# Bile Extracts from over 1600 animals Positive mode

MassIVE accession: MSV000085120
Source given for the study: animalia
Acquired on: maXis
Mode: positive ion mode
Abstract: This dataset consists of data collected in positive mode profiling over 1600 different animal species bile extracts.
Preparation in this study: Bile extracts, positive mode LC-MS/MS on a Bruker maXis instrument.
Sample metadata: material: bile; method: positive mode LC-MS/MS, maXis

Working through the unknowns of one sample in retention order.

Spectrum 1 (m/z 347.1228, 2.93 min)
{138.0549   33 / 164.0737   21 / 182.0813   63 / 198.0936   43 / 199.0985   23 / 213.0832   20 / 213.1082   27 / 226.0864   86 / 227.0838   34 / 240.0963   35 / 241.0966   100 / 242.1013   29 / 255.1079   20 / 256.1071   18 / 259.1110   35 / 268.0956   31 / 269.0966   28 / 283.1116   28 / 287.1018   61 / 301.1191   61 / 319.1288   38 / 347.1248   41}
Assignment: Ion formula probably C17H19N2O6+. (p = 0.82).
Fragment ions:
  138.0549 C7H8NO2+
  182.0813 C9H12NO3+
  199.0985 C13H13NO+•
  226.0864 C14H12NO2+
  241.0966 C14H13N2O2+
  268.0956 C16H14NO3+
  287.1018 C15H15N2O4+
  301.1191 C16H17N2O4+
  319.1288 C16H19N2O5+
  347.1248 precursor

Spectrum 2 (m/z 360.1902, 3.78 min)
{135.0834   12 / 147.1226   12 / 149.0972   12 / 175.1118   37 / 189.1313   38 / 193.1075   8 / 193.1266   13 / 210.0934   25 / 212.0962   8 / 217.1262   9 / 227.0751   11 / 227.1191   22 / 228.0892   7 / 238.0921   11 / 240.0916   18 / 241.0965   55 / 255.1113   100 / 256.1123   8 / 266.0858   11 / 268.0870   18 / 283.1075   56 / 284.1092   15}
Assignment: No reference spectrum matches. No confident formula. Small ions: 149.0972 C10H13O+, 147.1226 C5H15N4O+.

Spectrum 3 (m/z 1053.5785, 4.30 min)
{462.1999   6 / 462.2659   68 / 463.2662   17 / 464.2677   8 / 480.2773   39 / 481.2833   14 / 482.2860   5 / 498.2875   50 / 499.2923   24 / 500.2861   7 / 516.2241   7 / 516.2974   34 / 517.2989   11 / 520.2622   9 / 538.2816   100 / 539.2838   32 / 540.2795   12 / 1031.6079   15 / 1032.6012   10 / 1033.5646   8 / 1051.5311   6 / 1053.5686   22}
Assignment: The ion is C52H90N2NaO14S2+. Class: Steroids and steroid derivatives. (p = 1.00)

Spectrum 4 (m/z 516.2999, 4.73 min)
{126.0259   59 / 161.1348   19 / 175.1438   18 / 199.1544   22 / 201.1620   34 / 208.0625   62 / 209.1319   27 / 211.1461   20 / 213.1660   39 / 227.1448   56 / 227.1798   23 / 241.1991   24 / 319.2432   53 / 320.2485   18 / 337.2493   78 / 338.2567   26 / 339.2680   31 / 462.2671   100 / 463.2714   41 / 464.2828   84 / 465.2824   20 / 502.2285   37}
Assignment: Likely Taurocholic acid, CC(CCC(=O)NCCS(=O)(=O)O)C1CCC2C3C(O)CC4CC(O)CCC4(C)C3CC(O)C12C or a close isomer (C26H45NO7S, [M+H]+). Class: Steroids and steroid derivatives. (p = 0.85).
Chance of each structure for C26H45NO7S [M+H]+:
  Taurocholic acid, CC(CCC(=O)NCCS(=O)(=O)O)C1CCC2C3C(O)CC4CC(O)CCC4(C)C3CC(O)C12C (0.32)
  CC(CCC(=O)NCCS(=O)(=O)O)C1CCC2C3(O)CCC4CC(O)CCC4(C)C3CC(O)C12C (0.04)
  CC(CCC(=O)NCCS(=O)(=O)O)C1CCC2C3C(O)CC4CC(O)CCC4(C)C3C(O)CC12C (0.03)
  CC(CCC(=O)NCCS(=O)(=O)O)C1CCC2C3CC(O)C4CC(O)CCC4(C)C3CC(O)C12C (0.03)
  something else (0.58)
Fragment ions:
  161.1348 C9H21S+
  201.1620 C15H21+
  208.0625 C7H14NO4S+
  209.1319 C16H17+
  213.1660 C13H25S+
  227.1448 C13H23OS+
  227.1798 C17H23+
  241.1991 C15H29S+
  339.2680 C24H35O+
  462.2671 C26H40NO4S+
  465.2824 C26H41O7+

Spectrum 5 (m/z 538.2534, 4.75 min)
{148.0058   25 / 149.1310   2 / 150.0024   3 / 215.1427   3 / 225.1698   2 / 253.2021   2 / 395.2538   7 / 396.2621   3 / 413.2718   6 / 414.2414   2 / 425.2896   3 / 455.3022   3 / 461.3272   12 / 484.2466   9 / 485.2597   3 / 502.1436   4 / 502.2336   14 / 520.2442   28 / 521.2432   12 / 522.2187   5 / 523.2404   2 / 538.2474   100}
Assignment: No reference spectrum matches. Ranked ion formulas (unconfirmed): C26H42ClNNaO7+, score 0.39. Neutral losses: H2O to 520.2442, 2 H2O to 502.2336.

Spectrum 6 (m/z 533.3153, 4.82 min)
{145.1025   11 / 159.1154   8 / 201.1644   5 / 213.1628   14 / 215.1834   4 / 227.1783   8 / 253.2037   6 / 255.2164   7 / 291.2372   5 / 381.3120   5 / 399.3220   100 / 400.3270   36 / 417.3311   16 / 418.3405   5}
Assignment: The ion is C27H49O8S+. Some main peaks are unassigned, so the spectrum may be mixed.

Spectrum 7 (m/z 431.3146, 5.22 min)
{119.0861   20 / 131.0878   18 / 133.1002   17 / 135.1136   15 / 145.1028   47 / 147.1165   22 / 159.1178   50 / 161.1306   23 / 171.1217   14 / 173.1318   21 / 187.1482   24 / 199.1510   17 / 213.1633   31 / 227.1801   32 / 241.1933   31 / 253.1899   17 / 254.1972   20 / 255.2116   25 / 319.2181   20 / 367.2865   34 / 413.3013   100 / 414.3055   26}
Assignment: Likely CC(CCCC(CO)C(=O)O)C1CCC2C3C(O)CC4CC(O)CCC4(C)C3CC(O)C12C or a close isomer (C27H46O6, [M+H-2H2O]+). Class: Steroids and steroid derivatives. (p = 0.84).
Chance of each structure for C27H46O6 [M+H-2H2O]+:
  CC(CCCC(CO)C(=O)O)C1CCC2C3C(O)CC4CC(O)CCC4(C)C3CC(O)C12C (0.30)
  CC(CCC(O)C(C)C(=O)O)C1CCC2C3C(O)CC4CC(O)CCC4(C)C3CC(O)C12C (0.07)
  CC(CC(O)CC(C)C1CCC2C3C(O)CC4CC(O)CCC4(C)C3CC(O)C12C)C(=O)O (0.04)
  something else (0.59)
Fragment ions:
  119.0861 C9H11+
  133.1002 C10H13+
  147.1165 C11H15+
  159.1178 C12H15+
  173.1318 C13H17+
  187.1482 C14H19+
  213.1633 C16H21+
  227.1801 C17H23+
  241.1933 C18H25+
  255.2116 C19H27+
  367.2865 C22H39O4+
  413.3013 C27H41O3+

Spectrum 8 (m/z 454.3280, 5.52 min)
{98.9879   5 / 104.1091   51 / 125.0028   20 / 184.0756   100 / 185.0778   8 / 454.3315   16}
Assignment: The ion is C22H49NO6P+.
